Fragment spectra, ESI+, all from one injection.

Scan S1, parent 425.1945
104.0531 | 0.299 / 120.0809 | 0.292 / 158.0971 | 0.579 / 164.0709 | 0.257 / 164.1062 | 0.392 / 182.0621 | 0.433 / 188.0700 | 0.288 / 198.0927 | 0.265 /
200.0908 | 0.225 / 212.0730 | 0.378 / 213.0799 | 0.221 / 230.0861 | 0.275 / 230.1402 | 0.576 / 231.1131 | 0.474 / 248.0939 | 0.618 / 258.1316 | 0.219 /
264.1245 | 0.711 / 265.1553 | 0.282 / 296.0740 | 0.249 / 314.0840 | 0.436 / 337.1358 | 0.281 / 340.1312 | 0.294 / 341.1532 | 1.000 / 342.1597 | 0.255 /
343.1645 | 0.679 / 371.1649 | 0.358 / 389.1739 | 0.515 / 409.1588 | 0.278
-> Losses from the precursor: 2 H2O to 389.1739. By mass alone: 120.0809 C8H10N+. Often a marker: 120.0809 (phenylalanine immonium); isomers are possible. No confident formula. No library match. It comes off at 149 s.

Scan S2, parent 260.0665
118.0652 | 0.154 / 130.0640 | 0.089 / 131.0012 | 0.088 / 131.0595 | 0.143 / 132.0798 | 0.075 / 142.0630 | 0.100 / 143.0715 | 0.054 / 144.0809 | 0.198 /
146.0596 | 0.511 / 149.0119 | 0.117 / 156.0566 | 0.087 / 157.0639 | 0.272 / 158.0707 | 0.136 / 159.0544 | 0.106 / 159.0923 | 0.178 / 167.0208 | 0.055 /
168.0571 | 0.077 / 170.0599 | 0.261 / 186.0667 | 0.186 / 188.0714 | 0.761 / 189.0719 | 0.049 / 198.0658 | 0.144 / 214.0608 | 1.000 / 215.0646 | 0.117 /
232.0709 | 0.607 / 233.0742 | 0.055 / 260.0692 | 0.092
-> Tentative composition C12H10N3O4+. Confidence 0.76. It comes off at 129 s.
Peak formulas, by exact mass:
m/z 118.0652 C8H8N+
m/z 131.0595 C8H7N2+
m/z 144.0809 C10H10N+
m/z 146.0596 C9H8NO+
m/z 156.0566 C9H6N3+
m/z 158.0707 C9H8N3+
m/z 159.0544 C9H7N2O+
m/z 170.0599 C11H8NO+
m/z 186.0667 C10H8N3O+
m/z 188.0714 C11H10NO2+
m/z 198.0658 C11H8N3O+
m/z 214.0608 C11H8N3O2+
m/z 232.0709 C11H10N3O3+
m/z 260.0692 C12H10N3O4+ (precursor)

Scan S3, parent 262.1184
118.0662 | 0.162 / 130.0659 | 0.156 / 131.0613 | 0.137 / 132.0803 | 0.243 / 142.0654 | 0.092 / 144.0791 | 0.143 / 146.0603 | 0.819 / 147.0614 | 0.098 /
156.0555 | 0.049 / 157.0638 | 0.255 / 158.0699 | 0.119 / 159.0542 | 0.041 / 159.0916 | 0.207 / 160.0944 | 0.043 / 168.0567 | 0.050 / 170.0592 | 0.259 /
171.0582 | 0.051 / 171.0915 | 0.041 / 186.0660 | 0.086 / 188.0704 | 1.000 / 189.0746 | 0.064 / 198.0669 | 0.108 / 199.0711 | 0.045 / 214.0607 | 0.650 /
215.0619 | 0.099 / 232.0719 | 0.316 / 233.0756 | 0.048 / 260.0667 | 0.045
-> Tentatively Glycyl-tryptophan, NCC(=O)NC(Cc1c[nH]c2ccccc12)C(=O)O or a related isomer (C13H15N3O3, [M+H]+). Confidence 0.67. It comes off at 132 s.
Peak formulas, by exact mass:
m/z 118.0662 C8H8N+
m/z 130.0659 C9H8N+
m/z 131.0613 C8H7N2+
m/z 132.0803 C9H10N+
m/z 142.0654 C10H8N+
m/z 146.0603 C9H8NO+
m/z 156.0555 C9H6N3+
m/z 157.0638 C9H7N3+•
m/z 159.0916 C10H11N2+
m/z 170.0592 C11H8NO+
m/z 171.0915 C11H11N2+
m/z 186.0660 C10H8N3O+
m/z 188.0704 C11H10NO2+
m/z 198.0669 C11H8N3O+
m/z 214.0607 C11H8N3O2+
m/z 232.0719 C11H10N3O3+
Possible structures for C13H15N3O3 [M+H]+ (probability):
Glycyl-tryptophan, NCC(=O)NC(Cc1c[nH]c2ccccc12)C(=O)O, p=0.67
something else, p=0.33

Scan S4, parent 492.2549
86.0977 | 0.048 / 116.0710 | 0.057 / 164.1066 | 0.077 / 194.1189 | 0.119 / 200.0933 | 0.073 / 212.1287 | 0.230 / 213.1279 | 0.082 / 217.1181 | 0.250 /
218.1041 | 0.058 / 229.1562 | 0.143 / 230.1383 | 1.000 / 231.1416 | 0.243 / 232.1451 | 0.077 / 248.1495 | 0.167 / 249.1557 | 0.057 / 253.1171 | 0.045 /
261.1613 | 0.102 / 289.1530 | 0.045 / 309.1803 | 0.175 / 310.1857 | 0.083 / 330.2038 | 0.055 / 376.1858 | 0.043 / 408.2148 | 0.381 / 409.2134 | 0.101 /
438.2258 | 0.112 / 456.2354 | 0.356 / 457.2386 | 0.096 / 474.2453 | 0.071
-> Tentative composition C21H38N3O10+. Confidence 0.63. It comes off at 127 s.
Peak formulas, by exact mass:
m/z 116.0710 C5H10NO2+
m/z 164.1066 C10H14NO+
m/z 212.1287 C11H18NO3+
m/z 213.1279 C15H17O+
m/z 217.1181 C9H17N2O4+
m/z 230.1383 C11H20NO4+
m/z 248.1495 C11H22NO5+
m/z 309.1803 C16H25N2O4+
m/z 376.1858 C19H26N3O5+
m/z 456.2354 C21H34N3O8+
m/z 474.2453 C21H36N3O9+

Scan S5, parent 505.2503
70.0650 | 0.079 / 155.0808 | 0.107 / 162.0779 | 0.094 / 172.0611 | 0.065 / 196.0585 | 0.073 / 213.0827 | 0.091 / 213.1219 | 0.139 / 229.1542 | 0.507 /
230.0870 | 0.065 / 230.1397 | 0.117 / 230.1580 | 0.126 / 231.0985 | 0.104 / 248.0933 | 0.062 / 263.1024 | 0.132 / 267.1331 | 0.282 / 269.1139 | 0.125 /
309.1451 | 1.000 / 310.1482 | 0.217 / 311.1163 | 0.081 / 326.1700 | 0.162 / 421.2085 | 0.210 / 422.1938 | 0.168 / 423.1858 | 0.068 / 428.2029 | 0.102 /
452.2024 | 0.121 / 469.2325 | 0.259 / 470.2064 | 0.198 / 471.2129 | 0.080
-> Tentative composition C21H37N4O10+. Confidence 0.77. It comes off at 126 s.
Peak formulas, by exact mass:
m/z 70.0650 C4H8N+
m/z 155.0808 C7H11N2O2+
m/z 172.0611 C7H10NO4+
m/z 213.0827 C4H13N4O6+
m/z 229.1542 C11H21N2O3+
m/z 230.0870 C6H16NO8+
m/z 230.1397 C11H20NO4+
m/z 231.0985 C9H15N2O5+
m/z 263.1024 C13H15N2O4+
m/z 267.1331 C13H19N2O4+
m/z 269.1139 C12H17N2O5+
m/z 309.1451 C15H21N2O5+
m/z 422.1938 C20H28N3O7+
m/z 428.2029 C19H30N3O8+
m/z 452.2024 C21H30N3O8+

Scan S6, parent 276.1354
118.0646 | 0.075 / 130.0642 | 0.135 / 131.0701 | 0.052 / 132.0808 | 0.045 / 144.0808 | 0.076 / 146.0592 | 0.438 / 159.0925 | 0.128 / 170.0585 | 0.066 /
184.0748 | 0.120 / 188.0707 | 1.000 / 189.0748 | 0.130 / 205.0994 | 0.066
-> Likely Alanyl-tryptophan, CC(N)C(=O)NC(Cc1c[nH]c2ccccc12)C(=O)O or a close isomer (C14H17N3O3, [M+H]+). Confidence 0.71. It comes off at 133 s.
Peak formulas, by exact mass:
m/z 118.0646 C8H8N+
m/z 130.0642 C9H8N+
m/z 132.0808 C9H10N+
m/z 144.0808 C10H10N+
m/z 146.0592 C9H8NO+
m/z 159.0925 C10H11N2+
m/z 188.0707 C11H10NO2+
Possible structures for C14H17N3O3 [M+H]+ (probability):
Alanyl-tryptophan, CC(N)C(=O)NC(Cc1c[nH]c2ccccc12)C(=O)O, p=0.71
something else, p=0.29

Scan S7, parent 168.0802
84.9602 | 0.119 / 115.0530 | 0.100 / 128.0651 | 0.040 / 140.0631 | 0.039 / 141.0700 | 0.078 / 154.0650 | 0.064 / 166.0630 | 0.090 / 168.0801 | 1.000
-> Tentative composition C12H10N+. Possibly formed in the source. It comes off at 153 s.

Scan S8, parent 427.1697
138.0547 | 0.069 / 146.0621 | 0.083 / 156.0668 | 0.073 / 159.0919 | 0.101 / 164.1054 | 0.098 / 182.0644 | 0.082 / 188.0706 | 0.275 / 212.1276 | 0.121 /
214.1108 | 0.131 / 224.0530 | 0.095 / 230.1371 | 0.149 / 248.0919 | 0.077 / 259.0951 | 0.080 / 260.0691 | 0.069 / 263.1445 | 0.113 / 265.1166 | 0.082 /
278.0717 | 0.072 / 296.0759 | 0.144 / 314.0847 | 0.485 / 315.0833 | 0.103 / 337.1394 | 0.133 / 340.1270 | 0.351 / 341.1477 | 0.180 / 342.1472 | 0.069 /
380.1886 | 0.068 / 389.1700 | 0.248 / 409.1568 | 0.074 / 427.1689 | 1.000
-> Losses from the precursor: C6H10O5 to 265.1166. By mass alone: 159.0919 C10H11N2+, 138.0547 C7H8NO2+. Often a marker: 159.0919 (tryptophan immonium); isomers are possible. No confident formula. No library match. It comes off at 136 s.

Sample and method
Source given for the study: food metagenome
Mass spectrometer: maXis
Preparation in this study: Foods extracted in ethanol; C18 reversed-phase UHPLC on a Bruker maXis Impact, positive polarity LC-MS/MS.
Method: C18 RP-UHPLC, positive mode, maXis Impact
Extract: ethanol
Dose: 10x dilution
Material: food
Study: FOOD Project - Plate 1
